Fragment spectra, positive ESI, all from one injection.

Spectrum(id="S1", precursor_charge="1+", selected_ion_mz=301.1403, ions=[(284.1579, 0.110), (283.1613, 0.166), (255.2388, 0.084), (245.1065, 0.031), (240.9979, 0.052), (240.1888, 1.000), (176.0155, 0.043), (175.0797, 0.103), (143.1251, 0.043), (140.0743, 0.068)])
The ion is C16H22NaO4+. Another ion of the same compound would help confirm this. Some main peaks are unassigned, so the spectrum may be mixed. Retention 23.7 min.

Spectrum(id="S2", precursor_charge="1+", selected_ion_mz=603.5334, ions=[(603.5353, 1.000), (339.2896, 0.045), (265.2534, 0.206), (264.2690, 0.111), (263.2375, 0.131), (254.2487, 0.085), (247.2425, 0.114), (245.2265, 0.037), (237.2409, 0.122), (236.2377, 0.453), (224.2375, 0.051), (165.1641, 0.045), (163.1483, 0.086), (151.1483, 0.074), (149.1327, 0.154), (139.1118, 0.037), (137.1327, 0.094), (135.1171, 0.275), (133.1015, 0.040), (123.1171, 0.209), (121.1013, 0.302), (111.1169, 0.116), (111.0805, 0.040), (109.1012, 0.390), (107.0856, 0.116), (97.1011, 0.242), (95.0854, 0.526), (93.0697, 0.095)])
Ion C39H71O4+, likely [M+H-H2O]+ of C39H72O5; structure open. Class: Glycerolipids. Retention 23.5 min.
Annotated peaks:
m/z 603.5353 C39H71O4+ (precursor)
m/z 339.2896 C21H39O3+
m/z 265.2534 C18H33O+
m/z 263.2375 C18H31O+
m/z 247.2425 C18H31+
m/z 245.2265 C18H29+
m/z 165.1641 C12H21+
m/z 163.1483 C12H19+
m/z 151.1483 C11H19+
m/z 149.1327 C11H17+
m/z 139.1118 C9H15O+
m/z 137.1327 C10H17+
m/z 135.1171 C10H15+
m/z 133.1015 C10H13+
m/z 123.1171 C9H15+
m/z 121.1013 C9H13+
m/z 111.1169 C8H15+
m/z 111.0805 C7H11O+
m/z 109.1012 C8H13+
m/z 107.0856 C8H11+
m/z 97.1011 C7H13+
m/z 95.0854 C7H11+
m/z 93.0697 C7H9+

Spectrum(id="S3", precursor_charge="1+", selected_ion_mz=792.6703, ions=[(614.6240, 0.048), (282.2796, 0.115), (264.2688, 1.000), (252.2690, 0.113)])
Likely the lipid HexCer 42:2;O2 (C48H91NO8, [M+H-H2O]+). Retention 23.5 min.
Annotated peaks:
m/z 614.6240 C42H80NO+
m/z 282.2796 C18H36NO+
m/z 264.2688 C18H34N+
m/z 252.2690 C17H34N+

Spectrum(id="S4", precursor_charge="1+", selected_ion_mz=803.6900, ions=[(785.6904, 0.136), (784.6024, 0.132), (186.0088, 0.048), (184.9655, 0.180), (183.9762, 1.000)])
Tentative composition C46H94N2O6P+. What was isolated is the M+2 isotope of that ion. Retention 24.0 min.

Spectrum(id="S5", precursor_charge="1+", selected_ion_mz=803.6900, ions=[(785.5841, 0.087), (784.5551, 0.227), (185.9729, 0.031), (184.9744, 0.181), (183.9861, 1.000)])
Tentative composition C46H94N2O6P+. What was isolated is the M+2 isotope of that ion. Retention 23.8 min.

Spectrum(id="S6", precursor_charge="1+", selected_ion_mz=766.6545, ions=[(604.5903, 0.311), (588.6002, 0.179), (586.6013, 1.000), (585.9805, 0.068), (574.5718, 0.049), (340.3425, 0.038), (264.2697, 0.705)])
Tentative composition C46H88NO7+. Retention 23.6 min.

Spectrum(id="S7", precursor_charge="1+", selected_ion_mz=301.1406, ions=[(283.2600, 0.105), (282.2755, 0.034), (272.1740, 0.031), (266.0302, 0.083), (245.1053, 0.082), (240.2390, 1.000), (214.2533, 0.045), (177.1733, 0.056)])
The ion is C16H22NaO4+. Another ion of the same compound would help confirm this. Some main peaks are unassigned, so the spectrum may be mixed. Retention 24.2 min.

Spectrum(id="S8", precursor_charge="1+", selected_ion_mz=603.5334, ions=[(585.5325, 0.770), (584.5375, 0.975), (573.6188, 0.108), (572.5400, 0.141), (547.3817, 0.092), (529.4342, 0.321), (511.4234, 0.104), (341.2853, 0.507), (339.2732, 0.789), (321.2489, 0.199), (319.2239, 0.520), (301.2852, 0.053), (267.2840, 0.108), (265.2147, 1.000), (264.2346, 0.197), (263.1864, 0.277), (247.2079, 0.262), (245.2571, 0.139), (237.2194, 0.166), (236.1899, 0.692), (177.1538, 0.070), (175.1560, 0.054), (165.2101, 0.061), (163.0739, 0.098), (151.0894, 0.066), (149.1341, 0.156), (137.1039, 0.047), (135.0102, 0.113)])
The ion is C39H71O4+. This scan alone may not settle the call. Some main peaks are unassigned, so the spectrum may be mixed. Retention 23.5 min.

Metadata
Acquired on: LTQ Velos ETD
Run type: pooled QC
Method: LC-MS/MS lipidomics positive mode
Title: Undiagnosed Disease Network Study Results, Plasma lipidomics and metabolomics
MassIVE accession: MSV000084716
